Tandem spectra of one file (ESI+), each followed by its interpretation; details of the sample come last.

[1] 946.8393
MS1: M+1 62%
> 20 %	313.2736, 673.5757, 674.5811, 911.8045, 912.8051, 913.8174
5–20 %	261.2211, 314.2778, 599.5444, 600.5407, 675.5803
≤ 5 %	326.2665, 581.5336, 599.5217, 914.7896
Result: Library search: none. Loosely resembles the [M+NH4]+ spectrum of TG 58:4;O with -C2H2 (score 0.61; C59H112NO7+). No confident formula. Mass differences fit H2O + NH3 to 911.8045. Retention 7.8 min. Energy setting: 20.

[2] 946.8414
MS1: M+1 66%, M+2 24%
> 20 %	313.2732, 673.5739, 674.5812, 911.8062, 912.8102, 913.8226
5–20 %	121.0980, 261.2175, 314.2764, 581.5314, 599.5396, 600.5388, 675.5867
≤ 5 %	321.3097, 386.0722, 395.3508, 574.4839, 912.7415
Result: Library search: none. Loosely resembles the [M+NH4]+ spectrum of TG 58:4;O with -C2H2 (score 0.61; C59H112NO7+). No confident formula. Mass differences fit H2O + NH3 to 911.8062. Retention 7.8 min. Energy setting: 20.

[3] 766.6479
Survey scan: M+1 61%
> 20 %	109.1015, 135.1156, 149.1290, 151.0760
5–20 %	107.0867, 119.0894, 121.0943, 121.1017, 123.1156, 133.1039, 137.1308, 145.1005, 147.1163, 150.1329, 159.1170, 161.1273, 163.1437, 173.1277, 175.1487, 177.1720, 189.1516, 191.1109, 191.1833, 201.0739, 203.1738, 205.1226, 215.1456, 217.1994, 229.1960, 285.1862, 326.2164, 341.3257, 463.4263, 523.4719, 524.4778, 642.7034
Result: Best ion formula, uncertain: C53H84NO2+. This scan alone may not settle the call. Retention 7.8 min. Energy setting: 20.

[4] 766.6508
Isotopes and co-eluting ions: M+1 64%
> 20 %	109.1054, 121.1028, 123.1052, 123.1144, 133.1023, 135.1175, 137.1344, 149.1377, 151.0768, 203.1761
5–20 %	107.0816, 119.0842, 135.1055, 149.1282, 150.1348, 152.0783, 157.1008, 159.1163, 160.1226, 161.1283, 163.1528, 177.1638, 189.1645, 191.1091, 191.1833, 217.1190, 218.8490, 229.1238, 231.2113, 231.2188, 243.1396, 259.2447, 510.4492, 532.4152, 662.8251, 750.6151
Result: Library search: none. No confident formula. By mass alone: 159.1163 C12H15+, 157.1008 C12H13+, 149.1282 C6H17N2O2+, 135.1175 C10H15+, 107.0816 C3H11N2O2+. Retention 7.9 min. Energy setting: 20.

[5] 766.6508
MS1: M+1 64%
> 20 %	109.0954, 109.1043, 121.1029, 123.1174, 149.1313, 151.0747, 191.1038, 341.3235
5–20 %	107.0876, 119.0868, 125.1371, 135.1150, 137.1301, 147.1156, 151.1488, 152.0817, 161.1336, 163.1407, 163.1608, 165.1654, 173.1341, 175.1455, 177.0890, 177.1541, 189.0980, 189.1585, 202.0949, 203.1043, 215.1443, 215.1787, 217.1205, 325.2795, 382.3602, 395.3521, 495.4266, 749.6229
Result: Best ion formula, uncertain: C53H84NO2+. This scan alone may not settle the call. Retention 7.9 min. Energy setting: 20.

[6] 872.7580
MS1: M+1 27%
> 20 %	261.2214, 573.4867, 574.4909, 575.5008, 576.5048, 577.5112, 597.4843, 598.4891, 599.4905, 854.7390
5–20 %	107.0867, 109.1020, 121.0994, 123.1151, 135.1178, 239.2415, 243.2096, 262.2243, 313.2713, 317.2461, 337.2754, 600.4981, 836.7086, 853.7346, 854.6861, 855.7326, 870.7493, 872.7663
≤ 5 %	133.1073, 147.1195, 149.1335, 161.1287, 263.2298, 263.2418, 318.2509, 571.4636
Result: The ion is C55H100NO6+. What was isolated is the M+2 isotope of that ion. Retention 7.9 min. Energy setting: 20.

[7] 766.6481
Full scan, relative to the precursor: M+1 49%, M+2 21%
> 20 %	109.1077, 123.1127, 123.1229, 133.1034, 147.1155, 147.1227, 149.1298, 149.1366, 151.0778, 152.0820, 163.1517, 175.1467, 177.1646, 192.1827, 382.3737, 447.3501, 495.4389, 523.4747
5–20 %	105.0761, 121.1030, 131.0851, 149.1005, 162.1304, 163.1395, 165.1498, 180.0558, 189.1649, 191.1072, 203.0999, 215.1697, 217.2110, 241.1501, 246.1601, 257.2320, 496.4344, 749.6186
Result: Best ion formula, uncertain: C53H84NO2+. This scan alone may not settle the call. Some main peaks are unassigned, so the spectrum may be mixed. Retention 7.9 min. Energy setting: 20.

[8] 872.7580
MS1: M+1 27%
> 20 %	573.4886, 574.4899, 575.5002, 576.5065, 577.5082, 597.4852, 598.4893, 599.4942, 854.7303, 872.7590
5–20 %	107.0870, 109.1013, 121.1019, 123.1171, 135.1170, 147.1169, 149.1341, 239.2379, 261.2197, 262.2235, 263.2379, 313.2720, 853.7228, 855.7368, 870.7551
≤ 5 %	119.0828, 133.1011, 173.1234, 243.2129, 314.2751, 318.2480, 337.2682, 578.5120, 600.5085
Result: The ion is C55H100NO6+. What was isolated is the M+2 isotope of that ion. Retention 7.9 min. Energy setting: 20.

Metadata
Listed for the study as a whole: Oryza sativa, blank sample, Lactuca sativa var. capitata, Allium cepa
Mass spectrometer: Waters Xevo G2 Q-Tof
Run details: organism: Zingiber mioga; tissue: spike inflorescence
Data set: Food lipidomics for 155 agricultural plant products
